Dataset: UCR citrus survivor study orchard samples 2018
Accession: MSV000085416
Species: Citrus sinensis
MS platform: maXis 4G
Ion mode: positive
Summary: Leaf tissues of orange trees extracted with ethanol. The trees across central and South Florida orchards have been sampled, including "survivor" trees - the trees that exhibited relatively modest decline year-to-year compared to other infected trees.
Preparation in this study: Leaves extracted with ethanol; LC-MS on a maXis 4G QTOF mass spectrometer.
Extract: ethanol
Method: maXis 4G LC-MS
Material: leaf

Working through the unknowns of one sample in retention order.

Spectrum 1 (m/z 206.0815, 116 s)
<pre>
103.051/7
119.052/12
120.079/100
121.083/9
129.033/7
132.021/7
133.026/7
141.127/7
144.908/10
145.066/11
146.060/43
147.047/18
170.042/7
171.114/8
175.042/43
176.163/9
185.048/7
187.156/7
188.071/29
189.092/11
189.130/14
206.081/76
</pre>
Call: C11H12NO3+; most likely C11H11NO3 as [M+H]+. No structure assigned.

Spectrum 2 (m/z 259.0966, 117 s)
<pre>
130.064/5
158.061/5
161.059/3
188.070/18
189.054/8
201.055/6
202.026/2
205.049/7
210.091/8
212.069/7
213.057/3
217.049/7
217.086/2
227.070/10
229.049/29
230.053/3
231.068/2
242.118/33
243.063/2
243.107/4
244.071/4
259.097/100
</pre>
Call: C15H15O4+; most likely C15H14O4 as [M+H]+. No structure assigned.

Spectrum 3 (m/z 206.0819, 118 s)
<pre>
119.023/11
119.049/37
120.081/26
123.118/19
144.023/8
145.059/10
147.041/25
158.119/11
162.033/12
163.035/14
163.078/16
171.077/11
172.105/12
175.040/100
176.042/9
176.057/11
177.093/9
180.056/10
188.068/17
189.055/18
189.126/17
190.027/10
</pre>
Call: Best ion formula, uncertain: C11H12NO3+.

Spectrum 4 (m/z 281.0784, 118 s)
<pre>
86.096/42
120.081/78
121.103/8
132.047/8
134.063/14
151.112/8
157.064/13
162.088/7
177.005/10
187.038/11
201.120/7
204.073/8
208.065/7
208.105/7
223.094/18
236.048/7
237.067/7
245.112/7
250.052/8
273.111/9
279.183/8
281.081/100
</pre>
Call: Low-mass fragments fit 120.081 C8H10N+, 86.096 C5H12N+. No formula scored well. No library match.

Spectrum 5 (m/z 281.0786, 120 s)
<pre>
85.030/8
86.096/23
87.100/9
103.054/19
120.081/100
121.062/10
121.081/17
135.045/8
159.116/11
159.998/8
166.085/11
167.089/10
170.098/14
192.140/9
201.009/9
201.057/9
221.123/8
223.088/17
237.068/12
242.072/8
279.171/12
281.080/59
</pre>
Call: Low-mass fragments fit 120.081 C8H10N+, 103.054 C8H7+, 86.096 C5H12N+. No formula scored well. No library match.

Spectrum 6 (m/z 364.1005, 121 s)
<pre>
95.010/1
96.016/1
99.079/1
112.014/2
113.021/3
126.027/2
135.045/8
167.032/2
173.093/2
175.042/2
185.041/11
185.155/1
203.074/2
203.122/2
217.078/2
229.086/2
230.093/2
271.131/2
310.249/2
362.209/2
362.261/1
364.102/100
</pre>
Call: Best ion formula, uncertain: C15H19NNaO8+.
Peak assignments: 364.102 C15H19NNaO8+ (precursor); 230.093 C14H14O3+•; 229.086 C14H13O3+; 185.041 C6H10NaO5+; 173.093 C10H14NaO+; 167.032 C6H8NaO4+; 135.045 C8H7O2+; 113.021 C3H6NaO3+; 95.010 C3H4NaO2+

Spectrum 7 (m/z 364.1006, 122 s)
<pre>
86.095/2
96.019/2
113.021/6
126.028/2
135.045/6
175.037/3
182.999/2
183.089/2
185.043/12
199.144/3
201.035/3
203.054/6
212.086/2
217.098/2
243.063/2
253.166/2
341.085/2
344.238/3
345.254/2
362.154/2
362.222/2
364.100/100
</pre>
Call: Best ion formula, uncertain: C15H19NNaO8+.
Peak assignments: 364.100 C15H19NNaO8+ (precursor); 243.063 C12H12NaO4+; 203.054 C8H11O6+; 185.043 C6H10NaO5+; 183.089 C9H13NO3+•; 175.037 C8H8NaO3+; 135.045 C8H7O2+; 113.021 C3H6NaO3+

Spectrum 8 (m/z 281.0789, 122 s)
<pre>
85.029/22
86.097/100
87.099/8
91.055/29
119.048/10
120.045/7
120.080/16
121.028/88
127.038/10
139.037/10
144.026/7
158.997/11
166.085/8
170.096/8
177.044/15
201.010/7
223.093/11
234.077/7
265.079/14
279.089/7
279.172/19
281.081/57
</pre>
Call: Low-mass fragments fit 120.080 C8H10N+, 91.055 C7H7+, 86.097 C5H12N+, 85.029 C4H5O2+. No formula scored well. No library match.

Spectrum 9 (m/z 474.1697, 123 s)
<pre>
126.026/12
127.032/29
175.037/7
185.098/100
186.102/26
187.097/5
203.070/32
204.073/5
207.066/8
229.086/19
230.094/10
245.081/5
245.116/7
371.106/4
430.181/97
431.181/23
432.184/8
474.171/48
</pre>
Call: Mass differences fit CO2 to 430.181. Candidate ion formulas, none certain: C23H28N3O6S+ (score 0.20, explains 86%). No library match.

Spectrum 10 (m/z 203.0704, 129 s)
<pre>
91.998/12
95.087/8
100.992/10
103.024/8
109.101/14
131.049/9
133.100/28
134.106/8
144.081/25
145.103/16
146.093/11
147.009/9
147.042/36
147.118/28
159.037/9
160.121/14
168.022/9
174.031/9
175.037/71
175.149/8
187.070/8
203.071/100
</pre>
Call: Best ion formula, uncertain: C12H11O3+.

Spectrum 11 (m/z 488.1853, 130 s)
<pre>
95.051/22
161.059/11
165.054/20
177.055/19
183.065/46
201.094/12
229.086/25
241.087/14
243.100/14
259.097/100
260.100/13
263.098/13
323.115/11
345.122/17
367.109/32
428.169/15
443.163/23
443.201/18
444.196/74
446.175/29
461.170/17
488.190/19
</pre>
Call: Mass differences fit C2H2O to 446.175, CO2 to 444.196, CH3NO to 443.163. No formula scored well. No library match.

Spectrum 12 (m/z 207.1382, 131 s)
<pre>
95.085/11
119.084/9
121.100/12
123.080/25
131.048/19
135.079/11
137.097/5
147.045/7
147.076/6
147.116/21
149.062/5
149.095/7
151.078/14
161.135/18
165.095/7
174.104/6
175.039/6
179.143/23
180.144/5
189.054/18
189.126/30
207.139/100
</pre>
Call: Mass differences fit H2O to 189.126, CO to 179.143, C2H4O2 to 147.116. Candidate ion formulas, none certain: C13H19O2+ (score 0.81, explains 45%). Assuming C13H19O2+: main product ions: 189.126 C13H17O+, 179.143 C12H19O+, 147.116 C11H15+, 137.097 C9H13O+, 135.079 C9H11O+, 123.080 C8H11O+, 95.085 C7H11+. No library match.

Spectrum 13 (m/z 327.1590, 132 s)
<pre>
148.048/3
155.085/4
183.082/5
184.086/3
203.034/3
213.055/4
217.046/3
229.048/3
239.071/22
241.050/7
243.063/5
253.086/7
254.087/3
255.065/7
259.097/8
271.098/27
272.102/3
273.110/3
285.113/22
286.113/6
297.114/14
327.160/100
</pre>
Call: C20H23O4+; most likely C20H22O4 as [M+H]+. No structure assigned.
Chance of each structure for C20H22O4 [M+H]+: Dentatin, C=CC(C)(C)c1c2c(c(OC)c3ccc(=O)oc13)C=CC(C)(C)O2: 0.29; C=CC(C)(C)c1c(OC)c2c(c3ccc(=O)oc13)OC(C)(C)C=C2: 0.17; something else: 0.54
Peak assignments: 327.160 C20H23O4+ (precursor); 285.113 C17H17O4+; 259.097 C15H15O4+; 255.065 C15H11O4+; 253.086 C16H13O3+; 241.050 C14H9O4+; 239.071 C15H11O3+; 229.048 C13H9O4+; 213.055 C13H9O3+; 203.034 C11H7O4+; 155.085 C12H11+

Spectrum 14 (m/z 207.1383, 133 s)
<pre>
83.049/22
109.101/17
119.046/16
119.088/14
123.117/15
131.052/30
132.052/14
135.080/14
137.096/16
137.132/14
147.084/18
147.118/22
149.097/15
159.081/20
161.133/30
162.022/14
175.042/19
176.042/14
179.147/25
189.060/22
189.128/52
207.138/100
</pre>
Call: Ion formula C13H19O2+; adduct and structure open.

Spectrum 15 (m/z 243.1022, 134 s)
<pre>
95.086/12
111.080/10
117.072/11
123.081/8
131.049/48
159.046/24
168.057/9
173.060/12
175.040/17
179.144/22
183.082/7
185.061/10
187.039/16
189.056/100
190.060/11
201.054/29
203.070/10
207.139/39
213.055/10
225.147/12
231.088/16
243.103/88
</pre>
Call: Ion formula C15H15O3+; adduct and structure open. This scan alone may not settle the call.

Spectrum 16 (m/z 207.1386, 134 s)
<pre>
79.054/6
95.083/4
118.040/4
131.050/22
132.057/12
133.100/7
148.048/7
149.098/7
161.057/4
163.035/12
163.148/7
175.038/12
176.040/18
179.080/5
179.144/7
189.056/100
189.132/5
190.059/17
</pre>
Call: Best ion formula, uncertain: C13H19O2+. Much of the strong signal is not assigned to this ion.

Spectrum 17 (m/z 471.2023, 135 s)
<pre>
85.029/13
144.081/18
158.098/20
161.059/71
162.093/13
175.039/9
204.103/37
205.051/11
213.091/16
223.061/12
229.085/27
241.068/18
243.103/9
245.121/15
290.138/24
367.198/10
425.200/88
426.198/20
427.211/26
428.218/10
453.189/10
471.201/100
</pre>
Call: Ion formula C26H31O8+; adduct and structure open.

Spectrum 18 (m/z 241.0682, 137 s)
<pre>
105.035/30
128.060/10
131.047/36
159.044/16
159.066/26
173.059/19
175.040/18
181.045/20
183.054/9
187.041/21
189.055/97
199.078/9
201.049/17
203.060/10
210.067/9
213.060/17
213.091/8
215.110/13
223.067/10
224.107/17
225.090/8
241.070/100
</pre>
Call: Best ion formula, uncertain: C9H14NaO6+. This scan alone may not settle the call. Much of the strong signal is not assigned to this ion.

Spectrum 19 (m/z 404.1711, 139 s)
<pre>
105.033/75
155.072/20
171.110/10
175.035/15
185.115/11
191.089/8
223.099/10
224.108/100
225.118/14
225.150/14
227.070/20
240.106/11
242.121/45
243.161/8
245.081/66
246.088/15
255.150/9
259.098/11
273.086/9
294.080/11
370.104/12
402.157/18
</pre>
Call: Best ion formula, uncertain: C21H26NO7+.
Chance of each structure: CC=C(C)C(=O)OC1c2c(ccc3ccc(=O)oc23)OC(C)(C)C1OC(C)=O as [M+NH4]+: 0.06; Isosamidin, CC(=O)OC1C(OC(=O)C=C(C)C)c2c(ccc3ccc(=O)oc23)OC1(C)C as [M+NH4]+: 0.05; Samidin, CC(=O)OC1c2c(ccc3ccc(=O)oc23)OC(C)(C)C1OC(=O)C=C(C)C as [M+NH4]+: 0.04; O=C(NCCc1ccc(OC2OC(CO)C(O)C(O)C2O)cc1)c1ccccc1 as [M+H]+ (in silico): 0.03; something else: 0.82
Peak assignments: 259.098 C18H13NO+•; 246.088 C14H14O4+•; 245.081 C14H13O4+; 227.070 C14H11O3+; 225.150 C16H19N+•; 224.108 C15H14NO+; 155.072 C11H9N+•; 105.033 C7H5O+

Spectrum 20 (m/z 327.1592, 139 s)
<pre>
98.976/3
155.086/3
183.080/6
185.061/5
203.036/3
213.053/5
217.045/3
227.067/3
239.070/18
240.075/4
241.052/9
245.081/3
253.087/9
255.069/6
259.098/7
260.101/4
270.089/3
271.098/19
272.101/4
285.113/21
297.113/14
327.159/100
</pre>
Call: Ion formula C20H23O4+; adduct and structure open. This scan alone may not settle the call.

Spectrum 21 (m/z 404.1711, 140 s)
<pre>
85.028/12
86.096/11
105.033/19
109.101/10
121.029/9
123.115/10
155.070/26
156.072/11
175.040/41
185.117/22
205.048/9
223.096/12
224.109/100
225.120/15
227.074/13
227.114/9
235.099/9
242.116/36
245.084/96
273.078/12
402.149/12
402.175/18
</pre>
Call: Best ion formula, uncertain: C21H26NO7+.

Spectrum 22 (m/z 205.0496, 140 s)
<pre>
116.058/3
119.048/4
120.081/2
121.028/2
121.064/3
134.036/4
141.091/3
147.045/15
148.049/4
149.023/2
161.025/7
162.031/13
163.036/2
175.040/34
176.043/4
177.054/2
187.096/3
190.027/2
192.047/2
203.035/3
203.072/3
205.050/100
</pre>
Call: C11H9O4+; most likely C11H8O4 as [M+H]+. No structure assigned.
Peak assignments: 205.050 C11H9O4+ (precursor); 177.054 C10H9O3+; 175.040 C10H7O3+; 162.031 C9H6O3+•; 149.023 C8H5O3+; 147.045 C9H7O2+; 134.036 C8H6O2+•; 121.064 C8H9O+; 121.028 C7H5O2+; 119.048 C8H7O+
